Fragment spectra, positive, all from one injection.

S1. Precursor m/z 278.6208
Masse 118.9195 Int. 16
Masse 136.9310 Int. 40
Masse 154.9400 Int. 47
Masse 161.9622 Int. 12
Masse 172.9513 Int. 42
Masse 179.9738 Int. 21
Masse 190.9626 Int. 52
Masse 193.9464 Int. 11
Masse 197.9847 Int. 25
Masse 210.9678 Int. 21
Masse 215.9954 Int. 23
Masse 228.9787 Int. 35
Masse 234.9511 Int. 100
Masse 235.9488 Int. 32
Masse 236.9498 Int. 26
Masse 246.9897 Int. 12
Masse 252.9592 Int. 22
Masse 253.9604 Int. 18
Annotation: No formula scored well. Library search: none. tR 5.4 min.

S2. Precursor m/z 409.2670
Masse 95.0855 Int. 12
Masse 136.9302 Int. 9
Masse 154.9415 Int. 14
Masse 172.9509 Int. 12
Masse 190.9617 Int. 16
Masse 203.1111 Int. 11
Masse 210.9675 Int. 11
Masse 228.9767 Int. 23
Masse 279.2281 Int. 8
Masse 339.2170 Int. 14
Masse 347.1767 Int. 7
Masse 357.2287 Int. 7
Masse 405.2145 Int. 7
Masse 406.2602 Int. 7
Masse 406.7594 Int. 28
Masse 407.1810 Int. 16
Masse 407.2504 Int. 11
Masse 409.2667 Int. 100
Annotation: Low-mass fragments fit 95.0855 C7H11+. No formula scored well. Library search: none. tR 6.5 min.

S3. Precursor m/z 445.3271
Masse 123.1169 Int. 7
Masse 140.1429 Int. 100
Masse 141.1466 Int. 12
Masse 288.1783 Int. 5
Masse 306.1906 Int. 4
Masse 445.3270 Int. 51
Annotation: Candidate ion formulas, none certain: C23H45N2O6+ (75% of fragment height). The first would be C23H44N2O6 as [M+H]+. If C23H45N2O6+: main product ions: 306.1906 C14H28NO6+, 288.1783 C14H26NO5+, 140.1429 C9H18N+, 123.1169 C9H15+. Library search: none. tR 3.6 min.

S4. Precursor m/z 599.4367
Masse 59.0514 Int. 11
Masse 97.0644 Int. 4 = C6H9O+
Masse 99.0808 Int. 15 = C6H11O+
Masse 115.0729 Int. 13
Masse 117.0906 Int. 100 = C6H13O2+
Masse 118.0951 Int. 6
Masse 135.1011 Int. 7 = C6H15O3+
Masse 157.1195 Int. 7
Masse 175.1321 Int. 40 = C9H19O3+
Masse 233.1716 Int. 19
Masse 426.8400 Int. 5
Masse 596.3032 Int. 13
Masse 596.8039 Int. 11
Masse 596.9931 Int. 8
Masse 597.2802 Int. 9
Masse 597.3177 Int. 18
Masse 597.6686 Int. 5
Masse 597.8169 Int. 5
Annotation: PPG (10), CC(O)COC(C)COC(C)COC(C)COC(C)COC(C)COC(C)COC(C)COC(C)COC(C)CO or a close isomer (C30H62O11, [M+H]+). Likely class: Organooxygen compounds. A better scan would help confirm this. tR 5.6 min.
Candidates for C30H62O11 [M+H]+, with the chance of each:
  0.40 PPG (10), CC(O)COC(C)COC(C)COC(C)COC(C)COC(C)COC(C)COC(C)COC(C)COC(C)CO
  0.11 CC(O)COC(C)COC(C)COC(C)COC(C)COCC(C)OCC(C)OCC(C)OCC(C)OCC(C)O
  0.49 something else

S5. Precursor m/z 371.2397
Masse 58.9627 Int. 1
Masse 194.9339 Int. 1
Masse 247.9315 Int. 1
Masse 297.9903 Int. 1
Masse 313.9417 Int. 1
Masse 329.1933 Int. 11 = C15H30NaO6+ (loss of C3H6)
Masse 329.8878 Int. 1
Masse 330.1951 Int. 3
Masse 354.8845 Int. 1
Masse 371.2398 Int. 100 = C18H36NaO6+ precursor
Annotation: Best ion formula, uncertain: C18H36NaO6+. tR 5.0 min.

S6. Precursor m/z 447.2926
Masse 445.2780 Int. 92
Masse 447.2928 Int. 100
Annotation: Best ion formula, uncertain: C21H44NaO8+. tR 4.6 min.

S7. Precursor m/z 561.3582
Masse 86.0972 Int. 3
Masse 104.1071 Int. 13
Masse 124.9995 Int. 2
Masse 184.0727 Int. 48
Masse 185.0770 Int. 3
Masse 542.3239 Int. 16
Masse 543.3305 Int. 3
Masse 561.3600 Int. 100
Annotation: Low-mass fragments fit 104.1071 C5H14NO+, 86.0972 C5H12N+. No formula scored well. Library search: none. tR 5.4 min.

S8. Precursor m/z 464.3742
Masse 81.0698 Int. 19 = C6H9+
Masse 86.0988 Int. 11
Masse 123.1158 Int. 33 = C9H15+
Masse 140.1428 Int. 45 = C9H18N+
Masse 202.1069 Int. 13 = C9H16NO4+
Masse 329.9034 Int. 11
Masse 342.2637 Int. 25 = C19H36NO4+
Masse 350.8659 Int. 12
Masse 368.8889 Int. 18
Masse 386.8986 Int. 13
Masse 428.8481 Int. 18
Masse 446.8658 Int. 15
Masse 461.2676 Int. 10
Masse 464.3728 Int. 100 = C28H50NO4+ precursor
Annotation: Best ion formula, uncertain: C28H50NO4+. tR 4.0 min.

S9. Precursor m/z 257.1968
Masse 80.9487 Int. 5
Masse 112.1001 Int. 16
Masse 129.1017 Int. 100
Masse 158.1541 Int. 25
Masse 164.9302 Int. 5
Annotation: The ion at 129.1017 would be the monomer if this is a proton-bound dimer. Low-mass fragments fit 158.1541 C9H20NO+. Candidate ion formulas, none certain: C12H25N4O2+ (73% of fragment height). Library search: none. tR 0.3 min.

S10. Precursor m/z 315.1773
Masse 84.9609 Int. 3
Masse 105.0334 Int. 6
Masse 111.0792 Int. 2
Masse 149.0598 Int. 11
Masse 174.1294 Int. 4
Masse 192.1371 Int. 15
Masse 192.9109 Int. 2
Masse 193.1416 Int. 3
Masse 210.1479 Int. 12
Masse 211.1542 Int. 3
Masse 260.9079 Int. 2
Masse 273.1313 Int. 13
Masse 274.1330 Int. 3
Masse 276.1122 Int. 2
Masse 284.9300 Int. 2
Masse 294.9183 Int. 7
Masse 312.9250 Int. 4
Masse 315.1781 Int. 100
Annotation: No formula scored well. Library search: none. tR 3.6 min.

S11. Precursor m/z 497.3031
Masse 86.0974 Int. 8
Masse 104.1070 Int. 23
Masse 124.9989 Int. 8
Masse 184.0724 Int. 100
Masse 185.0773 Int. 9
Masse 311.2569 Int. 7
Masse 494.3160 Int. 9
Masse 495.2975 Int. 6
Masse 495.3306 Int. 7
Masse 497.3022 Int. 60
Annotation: Low-mass fragments fit 104.1070 C5H14NO+, 86.0974 C5H12N+. No formula scored well. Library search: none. tR 6.0 min.

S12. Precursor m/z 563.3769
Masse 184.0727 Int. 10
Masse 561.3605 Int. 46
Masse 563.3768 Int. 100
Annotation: Best ion formula, uncertain: C27H56NaO10+. This ion alone may not settle the call. tR 5.3 min.

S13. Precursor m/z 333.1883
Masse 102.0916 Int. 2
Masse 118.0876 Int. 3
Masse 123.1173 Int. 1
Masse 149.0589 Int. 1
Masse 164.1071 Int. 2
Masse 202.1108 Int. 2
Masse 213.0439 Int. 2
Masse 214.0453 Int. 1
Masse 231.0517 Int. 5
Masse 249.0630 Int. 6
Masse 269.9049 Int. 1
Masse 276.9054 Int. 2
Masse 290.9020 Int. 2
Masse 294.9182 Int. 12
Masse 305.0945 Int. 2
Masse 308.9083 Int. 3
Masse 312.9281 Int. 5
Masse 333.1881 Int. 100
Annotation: Low-mass fragments fit 164.1071 C10H14NO+, 123.1173 C9H15+, 102.0916 C5H12NO+. No formula scored well. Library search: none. tR 3.0 min.

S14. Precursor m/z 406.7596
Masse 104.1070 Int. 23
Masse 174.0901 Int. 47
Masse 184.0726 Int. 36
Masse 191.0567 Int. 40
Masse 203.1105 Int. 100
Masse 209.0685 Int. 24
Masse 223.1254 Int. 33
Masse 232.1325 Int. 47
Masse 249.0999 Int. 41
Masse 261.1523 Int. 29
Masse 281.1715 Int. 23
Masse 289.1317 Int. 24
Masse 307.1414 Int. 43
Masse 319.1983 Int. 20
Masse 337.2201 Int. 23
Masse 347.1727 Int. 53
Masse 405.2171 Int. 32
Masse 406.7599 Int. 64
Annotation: Low-mass fragments fit 104.1070 C5H14NO+. No formula scored well. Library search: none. tR 6.5 min.

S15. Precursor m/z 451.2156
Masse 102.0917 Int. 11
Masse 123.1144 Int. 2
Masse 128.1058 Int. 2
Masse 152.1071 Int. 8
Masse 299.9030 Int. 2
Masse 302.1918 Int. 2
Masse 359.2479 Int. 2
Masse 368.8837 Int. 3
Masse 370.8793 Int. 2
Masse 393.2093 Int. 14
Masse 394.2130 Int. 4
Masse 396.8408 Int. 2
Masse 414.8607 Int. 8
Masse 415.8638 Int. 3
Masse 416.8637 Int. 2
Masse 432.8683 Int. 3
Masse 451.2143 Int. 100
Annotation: Low-mass fragments fit 152.1071 C9H14NO+, 102.0917 C5H12NO+. No formula scored well. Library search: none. tR 3.0 min.

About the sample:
Species: Mus musculus
Mass spectrometer: impact
Preparation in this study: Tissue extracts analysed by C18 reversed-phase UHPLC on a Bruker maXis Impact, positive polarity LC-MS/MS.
Material: vagina
Treatment: Candida colonization
Method: C18 RP-UHPLC positive maXis Impact
